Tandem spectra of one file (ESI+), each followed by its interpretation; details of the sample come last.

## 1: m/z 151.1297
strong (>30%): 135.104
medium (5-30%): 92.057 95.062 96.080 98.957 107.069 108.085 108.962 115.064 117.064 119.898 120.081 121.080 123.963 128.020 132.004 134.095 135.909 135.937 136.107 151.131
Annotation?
By mass alone: 107.069 C4H11O3+. tR 3 s.

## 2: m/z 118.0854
strong (>30%): 101.059 [C5H9O2+ (NH3 lost)] 118.086 [precursor]
medium (5-30%): 98.987 100.075 [C5H10NO+ (H2O lost)] 102.064
weak (<5%): 103.063
What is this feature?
Tentative composition C5H12NO2+. A better scan would help confirm this. tR 19 s.

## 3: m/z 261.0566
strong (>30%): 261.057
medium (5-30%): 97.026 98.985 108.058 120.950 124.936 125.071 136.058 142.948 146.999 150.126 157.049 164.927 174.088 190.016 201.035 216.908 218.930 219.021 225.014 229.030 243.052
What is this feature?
Losses from the precursor: CH4O to 229.030, C2H4O2 to 201.035. tR 21 s.

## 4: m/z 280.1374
strong (>30%): 262.127 [C11H20NO6+ (H2O lost)]
medium (5-30%): 142.086 [C7H12NO2+ (C4H10O5 lost)] 226.103 244.118 [C11H18NO5+ (2 H2O lost)] 263.130 280.140 [precursor]
weak (<5%): 98.984 127.040 [C6H7O3+ (C5H15NO4 lost)] 130.087 [C6H12NO2+ (C5H10O5 lost)] 180.898 196.097 [C10H14NO3+ (CH8O4 lost)]
What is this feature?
Tentative composition C11H22NO7+. A better scan would help confirm this. tR 21 s.
Possible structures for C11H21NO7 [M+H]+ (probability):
- N-(1-Deoxy-1-fructosyl)valine, CC(C)C(NCC1(O)OC(CO)C(O)C1O)C(=O)O, p=0.08
- CC(C)C(NCC(=O)C(O)C(O)C(O)CO)C(=O)O, p=0.04
- N-(1-deoxy-fructopyranos-1-yl)-valine betaine, CC(C)C(NCC1(O)OCC(O)C(O)C1O)C(=O)O, p=0.04
- something else, p=0.84

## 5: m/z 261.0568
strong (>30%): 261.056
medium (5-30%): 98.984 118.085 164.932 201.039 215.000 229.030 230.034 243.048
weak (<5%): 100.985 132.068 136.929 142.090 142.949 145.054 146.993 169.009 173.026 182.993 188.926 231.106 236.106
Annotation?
Losses from the precursor: CH4O to 229.030. tR 22 s.

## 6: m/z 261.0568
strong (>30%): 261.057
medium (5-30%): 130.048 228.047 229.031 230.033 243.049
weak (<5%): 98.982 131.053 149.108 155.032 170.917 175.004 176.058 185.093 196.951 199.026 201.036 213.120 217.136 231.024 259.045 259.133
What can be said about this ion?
Losses from the precursor: CH4O to 229.031, C2H4O2 to 201.036. tR 25 s.

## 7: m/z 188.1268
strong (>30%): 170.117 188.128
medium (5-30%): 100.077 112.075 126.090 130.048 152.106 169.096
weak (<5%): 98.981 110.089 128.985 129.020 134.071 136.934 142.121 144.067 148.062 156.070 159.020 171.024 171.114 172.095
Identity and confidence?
Losses from the precursor: 2 H2O to 152.106. Ranked ion formulas (unconfirmed): C9H18NO3+ 0.85. The first would be C9H17NO3 as [M+H]+. If C9H18NO3+: main product ions: 172.095 C8H14NO3+, 170.117 C9H16NO2+, 152.106 C9H14NO+, 144.067 C6H10NO3+, 142.121 C8H16NO+, 130.048 C5H8NO3+, 126.090 C7H12NO+, 112.075 C6H10NO+, 100.077 C5H10NO+. tR 25 s.

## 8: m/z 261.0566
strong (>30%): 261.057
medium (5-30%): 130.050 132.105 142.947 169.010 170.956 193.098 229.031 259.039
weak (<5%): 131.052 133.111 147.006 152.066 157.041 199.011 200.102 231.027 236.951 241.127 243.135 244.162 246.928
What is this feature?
Losses from the precursor: CH4O to 229.031. tR 26 s.

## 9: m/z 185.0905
strong (>30%): 120.069 121.075 [C7H9N2+ (CH2O2 + H2O lost)] 137.068 149.070 [C8H9N2O+ (2 H2O lost)] 155.080 [C7H11N2O2+ (CH2O lost)] 167.081 [C8H11N2O2+ (H2O lost)] 185.091 [precursor]
medium (5-30%): 94.049 [C2H8NO3+ (C6H5N lost)] 105.047 107.057 108.070 109.076 [C6H9N2+ (C2H4O3 lost)] 126.088 126.967 135.055 [C7H7N2O+ (CH6O2 lost)] 136.064 138.077 139.086 [C7H11N2O+ (CH2O2 lost)] 141.954 143.958 157.093 161.069
What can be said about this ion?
Tentative composition C8H13N2O3+. A better scan would help confirm this. tR 30 s.

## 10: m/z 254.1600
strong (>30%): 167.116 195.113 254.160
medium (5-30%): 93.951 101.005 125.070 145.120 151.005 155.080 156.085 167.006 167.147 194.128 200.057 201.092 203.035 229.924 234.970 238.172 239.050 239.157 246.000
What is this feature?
Tentative composition C11H20N5O2+. A better scan would help confirm this. tR 31 s.

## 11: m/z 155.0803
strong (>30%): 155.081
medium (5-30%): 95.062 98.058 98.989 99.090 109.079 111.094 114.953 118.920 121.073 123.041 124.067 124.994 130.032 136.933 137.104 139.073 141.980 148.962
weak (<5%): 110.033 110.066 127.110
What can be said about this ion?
Tentative composition C7H11N2O2+. A better scan would help confirm this. tR 32 s.

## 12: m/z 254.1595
strong (>30%): 167.117 [C9H15N2O+ (C2H5N3O lost)] 195.111 [C10H15N2O2+ (CH5N3 lost)] 254.161 [precursor]
medium (5-30%): 98.059 [C5H8NO+ (C6H12N4O lost)] 122.095 [C8H12N+ (C3H8N4O2 lost)] 125.071 [C6H9N2O+ (C5H11N3O lost)] 194.128 [C10H16N3O+ (CH4N2O lost)] 196.115
Identity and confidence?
[M+H]+ of C11H19N5O2; a weak lead is Verpacamide A, NC(N)=NCCCC1NC(=O)C2CCCN2C1=O or something close to it. A better scan would help confirm this. tR 36 s.
Possible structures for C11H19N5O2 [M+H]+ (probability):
- Verpacamide A, NC(N)=NCCCC1NC(=O)C2CCCN2C1=O, p=0.53
- something else, p=0.47

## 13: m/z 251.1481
strong (>30%): 167.118 [C9H15N2O+ (C3H4N2O lost)] 195.112 [C10H15N2O2+ (C2H4N2 lost)] 251.149 [precursor]
medium (5-30%): 110.069 112.099 123.039 125.069 [C6H9N2O+ (C6H10N2O lost)] 144.979 158.885 159.013 171.128 179.140 190.132 [C11H16N3+ (CH3NO2 lost)] 191.068 200.083 215.135 218.070 223.154 [C11H19N4O+ (CO lost)] 233.031 241.019 242.011 249.134
Best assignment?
Ion C12H19N4O2+, likely [M+H]+ of C12H18N4O2; structure open. A better scan would help confirm this. tR 36 s.
Possible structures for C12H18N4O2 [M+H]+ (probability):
- Cyclo(histidyl-leucyl), CC(C)CC1NC(=O)C(Cc2cnc[nH]2)NC1=O, p=0.30
- something else, p=0.70

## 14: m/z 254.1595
strong (>30%): 167.117 [C9H15N2O+ (C2H5N3O lost)] 195.112 [C10H15N2O2+ (CH5N3 lost)] 254.161
medium (5-30%): 98.059 [C5H8NO+ (C6H12N4O lost)] 125.070 [C6H9N2O+ (C5H11N3O lost)] 194.127 [C10H16N3O+ (CH4N2O lost)] 196.115
What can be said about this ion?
Ion C11H20N5O2+, likely [M+H]+ of C11H19N5O2; structure open. A better scan would help confirm this. tR 37 s.
Possible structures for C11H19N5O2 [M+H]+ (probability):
- Verpacamide A, NC(N)=NCCCC1NC(=O)C2CCCN2C1=O, p=0.47
- something else, p=0.53

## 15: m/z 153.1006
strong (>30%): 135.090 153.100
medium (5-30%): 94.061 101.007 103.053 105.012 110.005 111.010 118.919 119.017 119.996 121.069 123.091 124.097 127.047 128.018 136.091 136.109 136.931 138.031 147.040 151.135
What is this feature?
Losses from the precursor: H2O to 135.090. Ranked ion formulas (unconfirmed): C6H14N2NaO+ 0.13. tR 77 s.

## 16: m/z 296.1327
strong (>30%): 164.092 [C7H10N5+ (C5H8O4 lost)] 296.133 [precursor]
medium (5-30%): 119.893 128.018 133.972 136.074 148.943 165.093 177.028 [C8H5N2O3+ (C4H13N3O lost)] 186.942 199.059 [C10H7N4O+ (C2H11NO3 lost)] 201.126 202.163 221.063 221.092 [C11H13N2O3+ (CH5N3O lost)] 221.220 224.128 253.111 257.245 257.292 273.064 275.261
Identity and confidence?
Tentative composition C12H18N5O4+. A better scan would help confirm this. tR 80 s.
Possible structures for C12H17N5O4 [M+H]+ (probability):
- N6,N6-Dimethyladenosine, CN(C)c1ncnc2c1ncn2C1OC(CO)C(O)C1O, p=0.20
- something else, p=0.80

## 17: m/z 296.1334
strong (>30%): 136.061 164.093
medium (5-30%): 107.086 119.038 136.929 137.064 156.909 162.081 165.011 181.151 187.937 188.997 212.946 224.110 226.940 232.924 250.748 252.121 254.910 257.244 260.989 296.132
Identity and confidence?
Tentative composition C12H18N5O4+. A better scan would help confirm this. Much of the strong signal is not assigned to this ion. tR 84 s.

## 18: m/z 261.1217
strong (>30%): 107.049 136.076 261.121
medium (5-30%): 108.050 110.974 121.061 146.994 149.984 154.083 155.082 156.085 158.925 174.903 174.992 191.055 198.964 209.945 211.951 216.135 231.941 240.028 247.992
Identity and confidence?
Tentative composition C14H17N2O3+. A better scan would help confirm this. tR 112 s.

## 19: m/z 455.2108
strong (>30%): 215.137 [C10H19N2O3+]
medium (5-30%): 139.092 167.081 [C8H11N2O2+] 169.129 184.934 213.082 [C4H13N4O6+] 216.136 273.120 282.032 [C10H8N3O7+ (C10H23NO lost)] 283.134 [C18H19O3+ (C2H12N4O5 lost)] 338.136 [C15H20N3O6+ (C5H11NO2 lost)] 363.692 387.181 397.164 [C18H25N2O8+ (C2H6N2 lost)] 409.200 415.424 418.850 427.896 428.230 429.763 452.179 452.687
What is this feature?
Ion C20H31N4O8+, likely [M+H]+ of C20H30N4O8; structure open. A better scan would help confirm this. tR 156 s.
Possible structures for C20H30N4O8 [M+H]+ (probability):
- CC(C)C(NC(=O)C1CCCN1C(=O)C(CCC(=O)O)NC(=O)C1CCC(=O)N1)C(=O)O (in silico), p=0.16
- something else, p=0.84

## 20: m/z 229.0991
strong (>30%): 181.096 [C9H13N2O2+ (CH4S lost)]
medium (5-30%): 125.069 153.098 182.099 229.097
Identity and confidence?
[M+H]+ of C10H16N2O2S; a weak lead is cyclo(methionylpropyl), CSCCC1NC(=O)C2CCCN2C1=O or something close to it. A better scan would help confirm this. tR 159 s.
Possible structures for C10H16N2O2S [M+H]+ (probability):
- cyclo(methionylpropyl), CSCCC1NC(=O)C2CCCN2C1=O, p=0.53
- something else, p=0.47

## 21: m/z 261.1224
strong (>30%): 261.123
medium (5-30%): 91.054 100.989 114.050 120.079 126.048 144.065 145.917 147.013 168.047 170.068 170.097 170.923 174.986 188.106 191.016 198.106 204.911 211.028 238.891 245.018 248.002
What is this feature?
Composition C14H17N2O3+; not identified further. A better scan would help confirm this. tR 182 s.

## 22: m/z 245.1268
strong (>30%): 120.080 [C8H10N+ (C6H7NO2 lost)] 154.073 245.128
medium (5-30%): 103.052 [C3H7N2O2+ (C11H10 lost)] 109.077 [C6H9N2+ (C8H8O2 lost)] 112.027 120.911 121.080 153.064 [C7H9N2O2+ (C7H8 lost)] 155.075 171.115 [C13H15+ (CH2N2O2 lost)] 172.110 173.115 180.129 196.016 203.061 208.100 208.172 217.134 [C13H17N2O+ (CO lost)] 218.132 228.099 [C14H14NO2+ (NH3 lost)] 230.051
Best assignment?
Ion C14H17N2O2+, likely [M+H]+ of C14H16N2O2; structure open. A better scan would help confirm this. tR 216 s.
Possible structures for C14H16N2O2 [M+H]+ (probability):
- cyclo(L-Phe-D-Pro), O=C1NC(Cc2ccccc2)C(=O)N2CCCC12, p=0.23
- something else, p=0.77

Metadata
Organism or sample type: Actinomyces meyeri
MS platform: maXis
This injection: material: biofilm extract
Title: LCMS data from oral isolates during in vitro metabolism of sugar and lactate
Keywords: oral bacteria
